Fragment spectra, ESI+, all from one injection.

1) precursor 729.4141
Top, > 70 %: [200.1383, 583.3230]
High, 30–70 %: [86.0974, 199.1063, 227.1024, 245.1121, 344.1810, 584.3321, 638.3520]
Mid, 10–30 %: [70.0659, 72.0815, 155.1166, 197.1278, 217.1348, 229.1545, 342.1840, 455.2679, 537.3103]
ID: Mass differences fit C3H9NO2 to 638.3520. Small ions: 86.0974 C5H12N+, 72.0815 C4H10N+, 70.0659 C4H8N+. No confident formula. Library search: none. It comes off at 249 s.

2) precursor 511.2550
Top, > 70 %: [227.1164 [C14H15N2O+], 255.1125 [C15H15N2O2+]]
High, 30–70 %: [283.1076 [C16H15N2O3+]]
Mid, 10–30 %: [130.0662 [C9H8N+], 229.1527 [C11H21N2O3+], 256.1158]
Low, ≤ 10 %: [136.0742, 136.1010, 171.1491 [C9H19N2O+], 199.1251, 228.1231 [C11H18NO4+], 245.1097, 284.1125, 314.1638, 326.2055 [C16H28N3O4+], 380.1586, 473.2165, 509.2797]
ID: Best ion formula, uncertain: C27H35N4O6+. It comes off at 249 s.

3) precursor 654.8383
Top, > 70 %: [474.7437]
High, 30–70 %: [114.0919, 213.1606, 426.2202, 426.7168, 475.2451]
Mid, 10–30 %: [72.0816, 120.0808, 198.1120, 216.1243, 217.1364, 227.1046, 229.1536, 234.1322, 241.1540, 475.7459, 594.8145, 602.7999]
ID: Small ions: 120.0808 C8H10N+, 72.0816 C4H10N+. No confident formula. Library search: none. It comes off at 254 s.

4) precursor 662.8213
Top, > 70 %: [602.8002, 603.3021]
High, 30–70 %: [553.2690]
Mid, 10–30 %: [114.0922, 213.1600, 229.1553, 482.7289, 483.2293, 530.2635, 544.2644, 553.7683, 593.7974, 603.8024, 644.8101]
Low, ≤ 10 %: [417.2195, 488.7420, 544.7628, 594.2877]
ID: Mass differences fit H2O to 644.8101, C2H4O2 to 602.8002. Small ions: 114.0922 C6H12NO+. No confident formula. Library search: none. It comes off at 255 s.

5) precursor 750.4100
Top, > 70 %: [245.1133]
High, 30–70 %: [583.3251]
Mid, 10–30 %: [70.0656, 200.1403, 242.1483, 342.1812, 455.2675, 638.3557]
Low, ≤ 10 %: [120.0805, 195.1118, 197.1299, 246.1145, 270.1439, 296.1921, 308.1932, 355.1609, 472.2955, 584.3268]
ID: Small ions: 120.0805 C8H10N+, 70.0656 C4H8N+. No confident formula. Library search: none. It comes off at 256 s.

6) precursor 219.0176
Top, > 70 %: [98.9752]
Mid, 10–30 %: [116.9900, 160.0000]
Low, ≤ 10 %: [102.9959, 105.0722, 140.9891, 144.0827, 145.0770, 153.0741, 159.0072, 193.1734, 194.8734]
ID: Reads as inorganic or metal-containing ion. This scan alone may not settle the call. It comes off at 257 s.

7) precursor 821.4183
Top, > 70 %: [821.4221 [C41H57N8O10+ (precursor)]]
High, 30–70 %: [793.4276 [C40H57N8O9+ (loss of CO)]]
Mid, 10–30 %: [70.0683, 116.0740, 337.2210, 360.1944, 365.2181, 366.2213, 429.2150, 457.2096, 577.2918, 794.4283, 795.4315]
Low, ≤ 10 %: [183.1485 [C10H19N2O+], 344.1792, 458.2093 [C27H28N3O4+], 709.3516 [C36H49N6O9+], 803.3740]
ID: C41H57N8O10+; most likely C41H56N8O10 as [M+H]+. No structure assigned. This scan alone may not settle the call. It comes off at 259 s.

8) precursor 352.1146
Top, > 70 %: [352.1153 [C18H19NNaO5+ (precursor)]]
High, 30–70 %: [334.1056 [C18H17NNaO4+ (loss of H2O)]]
Low, ≤ 10 %: [120.0890, 155.1124, 164.0913 [C6H14NO4+], 180.0988, 213.0508 [C11H10NaO3+], 219.0882, 268.9844, 277.1476, 284.0909, 295.1480, 300.1346, 306.0787, 312.1215, 324.0812, 335.1082, 350.0944]
ID: The ion is C18H19NNaO5+. This scan alone may not settle the call. It comes off at 264 s.

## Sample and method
Instrument: impact
Run details: setting: static 24-well plate, 37 C; run type: medium control; medium: LB; time: 72 h
Title: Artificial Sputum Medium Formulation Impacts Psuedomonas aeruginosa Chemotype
